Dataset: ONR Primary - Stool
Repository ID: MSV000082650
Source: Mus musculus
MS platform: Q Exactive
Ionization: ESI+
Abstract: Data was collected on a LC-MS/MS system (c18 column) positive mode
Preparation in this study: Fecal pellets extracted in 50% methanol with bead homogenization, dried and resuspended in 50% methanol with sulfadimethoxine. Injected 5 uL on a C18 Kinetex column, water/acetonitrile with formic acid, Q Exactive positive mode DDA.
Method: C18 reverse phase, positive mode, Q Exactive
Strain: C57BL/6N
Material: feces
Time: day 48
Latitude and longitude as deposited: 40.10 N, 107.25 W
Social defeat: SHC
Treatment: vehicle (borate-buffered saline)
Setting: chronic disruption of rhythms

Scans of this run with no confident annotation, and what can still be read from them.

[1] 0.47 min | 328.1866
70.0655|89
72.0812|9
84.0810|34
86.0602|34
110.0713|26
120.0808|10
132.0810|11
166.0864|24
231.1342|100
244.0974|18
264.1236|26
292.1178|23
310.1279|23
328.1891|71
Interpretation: Low-mass fragments fit 132.0810 C9H10N+, 120.0808 C8H10N+, 110.0713 C5H8N3+, 86.0602 C4H8NO+, 84.0810 C5H10N+, 72.0812 C4H10N+, 70.0655 C4H8N+. Often a marker: 110.0713 (histidine immonium), 84.0810 (lysine or pipecolate immonium), 70.0655 (proline immonium); isomers are possible. Ranked ion formulas (unconfirmed): C15H26N3O5+ (82% of fragment height).

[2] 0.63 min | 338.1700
70.0648|5 C4H8N+
84.0810|48 C5H10N+
85.1006|6 C6H13+
92.9221|6
130.0863|12 C6H12NO2+
137.1204|6
167.0819|30 C8H11N2O2+
255.2514|6
338.1703|100 C16H24N3O5+ (precursor)
Interpretation: Tentative composition C16H24N3O5+.

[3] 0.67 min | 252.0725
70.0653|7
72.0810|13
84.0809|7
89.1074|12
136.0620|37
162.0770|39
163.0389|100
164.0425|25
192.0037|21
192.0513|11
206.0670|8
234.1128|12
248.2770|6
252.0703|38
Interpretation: Precursor loses C2H4O2 to 192.0513. Low-mass fragments fit 136.0620 C5H6N5+, 89.1074 C4H13N2+, 70.0653 C4H8N+. Often a marker: 136.0620 (protonated adenine); isomers are possible. Ranked ion formulas (unconfirmed): C9H10N5O4+ (52% of fragment height).

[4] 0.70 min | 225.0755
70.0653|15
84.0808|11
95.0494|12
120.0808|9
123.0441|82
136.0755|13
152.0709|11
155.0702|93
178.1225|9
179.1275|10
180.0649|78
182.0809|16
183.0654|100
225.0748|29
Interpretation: Precursor loses C2H2O to 183.0654. Low-mass fragments fit 155.0702 C8H11O3+, 152.0709 C8H10NO2+, 123.0441 C7H7O2+, 120.0808 C8H10N+, 95.0494 C6H7O+, 70.0653 C4H8N+.

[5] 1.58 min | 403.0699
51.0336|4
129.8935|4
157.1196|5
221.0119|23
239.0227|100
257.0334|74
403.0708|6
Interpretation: Ranked ion formulas (unconfirmed): C16H19O10S+ (79% of fragment height); C17H15N4O6S+ (79% of fragment height).

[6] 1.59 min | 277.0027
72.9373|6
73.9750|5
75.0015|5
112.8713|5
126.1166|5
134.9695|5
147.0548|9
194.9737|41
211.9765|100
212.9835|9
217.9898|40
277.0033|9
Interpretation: Reads as inorganic or metal-containing ion.

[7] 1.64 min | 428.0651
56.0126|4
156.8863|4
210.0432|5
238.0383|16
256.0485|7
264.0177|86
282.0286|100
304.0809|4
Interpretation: Ranked ion formulas (unconfirmed): C17H18NO10S+ (94% of fragment height). Under C17H18NO10S+: fragment formulas: 304.0809 C15H14NO6+, 282.0286 C8H12NO8S+, 264.0177 C8H10NO7S+, 238.0383 C7H12NO6S+, 210.0432 C6H12NO5S+.

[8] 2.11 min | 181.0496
55.9653|2
65.0390|14 C5H5+
85.0285|6 C4H5O2+ loss of C5H4O2
92.0927|3
97.0650|2 C6H9O+ loss of C3O3
110.0363|4 C6H6O2+•
135.0915|3
136.0760|6
140.9722|3
142.0261|4 C6H6O4+•
149.1046|3
163.0386|4 C9H7O3+ loss of H2O
171.0652|6
181.0495|100 C9H9O4+ (precursor)
Interpretation: Ion C9H9O4+, likely [M+H]+ of C9H8O4; structure open.
Chance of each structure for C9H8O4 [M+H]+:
Aspirin, CC(=O)Oc1ccccc1C(=O)O (0.10)
4-acetoxybenzoic acid, CC(=O)Oc1ccc(C(=O)O)cc1 (0.07)
none of these (0.83)

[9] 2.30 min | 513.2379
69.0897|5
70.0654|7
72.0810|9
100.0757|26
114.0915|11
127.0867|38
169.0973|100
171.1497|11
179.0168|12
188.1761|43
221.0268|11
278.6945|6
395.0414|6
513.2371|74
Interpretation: Low-mass fragments fit 171.1497 C9H19N2O+, 169.0973 C8H13N2O2+, 127.0867 C6H11N2O+, 114.0915 C6H12NO+, 100.0757 C5H10NO+, 72.0810 C4H10N+, 70.0654 C4H8N+.

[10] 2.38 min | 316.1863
84.0811|11 C5H10N+
87.9760|7
125.0790|6
141.0658|9 C6H9N2O2+
158.1185|16 C8H16NO2+
271.0329|8
298.1758|43 C14H24N3O4+ loss of H2O
316.1862|100 C14H26N3O5+ (precursor)
Interpretation: Tentative composition C14H26N3O5+.

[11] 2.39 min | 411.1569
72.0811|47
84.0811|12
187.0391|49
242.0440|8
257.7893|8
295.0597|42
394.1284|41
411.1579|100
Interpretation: Low-mass fragments fit 84.0811 C5H10N+, 72.0811 C4H10N+. Often a marker: 84.0811 (lysine or pipecolate immonium); isomers are possible.

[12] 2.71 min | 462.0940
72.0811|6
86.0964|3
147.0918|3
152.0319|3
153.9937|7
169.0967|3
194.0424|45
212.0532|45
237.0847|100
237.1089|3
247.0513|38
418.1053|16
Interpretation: Precursor loses CO2 to 418.1053. Low-mass fragments fit 72.0811 C4H10N+. Ranked ion formulas (unconfirmed): C13H25N3O11PS+ (89% of fragment height).

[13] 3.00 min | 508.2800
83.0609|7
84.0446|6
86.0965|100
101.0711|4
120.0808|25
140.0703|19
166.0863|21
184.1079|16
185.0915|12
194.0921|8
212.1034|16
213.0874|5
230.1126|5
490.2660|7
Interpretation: Ranked ion formulas (unconfirmed): C29H38N3O5+ (87% of fragment height). If right, neutral C29H37N3O5, [M+H]+. Under C29H38N3O5+: assigned ions: 230.1126 C9H16N3O4+, 213.0874 C9H13N2O4+, 212.1034 C9H14N3O3+, 194.0921 C9H12N3O2+, 185.0915 C8H13N2O3+, 184.1079 C8H14N3O2+, 166.0863 C9H12NO2+, 140.0703 C7H10NO2+, 120.0808 C8H10N+, 101.0711 C4H9N2O+, 86.0965 C5H12N+, 84.0446 C4H6NO+, 83.0609 C4H7N2+.

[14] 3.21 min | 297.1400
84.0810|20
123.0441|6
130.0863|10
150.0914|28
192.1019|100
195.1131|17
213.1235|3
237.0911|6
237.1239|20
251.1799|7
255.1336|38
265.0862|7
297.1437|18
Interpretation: Low-mass fragments fit 150.0914 C9H12NO+, 84.0810 C5H10N+. Often a marker: 84.0810 (lysine or pipecolate immonium); isomers are possible.

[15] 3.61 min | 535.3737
84.0809|53 C5H10N+
130.0862|44 C6H12NO2+
135.1167|7 C10H15+
145.1014|7 C11H13+
175.1119|6 C12H15O+
177.1272|5 C12H17O+
223.9342|5
259.1686|5 C17H23O2+
353.2496|9
360.2820|6 C27H36+•
388.2858|8 C24H38NO3+
406.2972|7
517.3637|10 C30H49N2O5+ loss of H2O
535.3735|100 C30H51N2O6+ (precursor)
Interpretation: Ion C30H51N2O6+, likely [M+H]+ of C30H50N2O6; structure open. Likely class: Steroids and steroid derivatives.
Chance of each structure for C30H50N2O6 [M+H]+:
CC(CCC(=O)NC(CCCCN)C(=O)O)C1CCC2C3C(=O)C(O)C4CC(O)CCC4(C)C3CCC12C (in silico) (0.13)
CC(CCC(=O)O)C1CCC2C3C(O)CC4CC(NC(CCCCN)C(=O)O)CCC4(C)C3CC(=O)C12C (in silico) (0.05)
none of these (0.82)

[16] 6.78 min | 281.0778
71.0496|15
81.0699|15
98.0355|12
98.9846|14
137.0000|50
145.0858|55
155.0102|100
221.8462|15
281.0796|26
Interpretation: Low-mass fragments fit 145.0858 C7H13O3+, 81.0699 C6H9+, 71.0496 C4H7O+. Ranked ion formulas (unconfirmed): C10H18O7P+ (83% of fragment height); C15H14NaO4+ (83% of fragment height).

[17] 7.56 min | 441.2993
81.0704|11 C6H9+
95.0857|23 C7H11+
105.0701|7 C8H9+
109.1012|9 C8H13+
119.0855|7 C9H11+
121.1014|7 C9H13+
123.1168|14 C9H15+
135.1168|15 C10H15+
149.1326|7 C11H17+
151.0754|100 C9H11O2+
161.1327|28 C12H17+
163.1481|6 C12H19+
175.1483|6 C13H19+
189.1636|16 C14H21+
Interpretation: [M+H]+ of C28H40O4; a weak lead is 13'-carboxy-gamma-tocotrienol, CC(=CCCC(C)=CCCC1(C)CCc2cc(O)c(C)c(C)c2O1)CCC=C(C)C(=O)O or something close to it. Likely class: Prenol lipids.
Chance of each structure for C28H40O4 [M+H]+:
13'-carboxy-gamma-tocotrienol, CC(=CCCC(C)=CCCC1(C)CCc2cc(O)c(C)c(C)c2O1)CCC=C(C)C(=O)O (0.23)
CC(=CCCC(C)=CCCC1(C)CCc2c(C)c(O)cc(C)c2O1)CCC=C(C)C(=O)O (0.05)
none of these (0.72)

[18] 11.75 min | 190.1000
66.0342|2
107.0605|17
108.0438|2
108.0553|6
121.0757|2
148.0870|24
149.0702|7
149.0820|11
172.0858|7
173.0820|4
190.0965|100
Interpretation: No annotation.
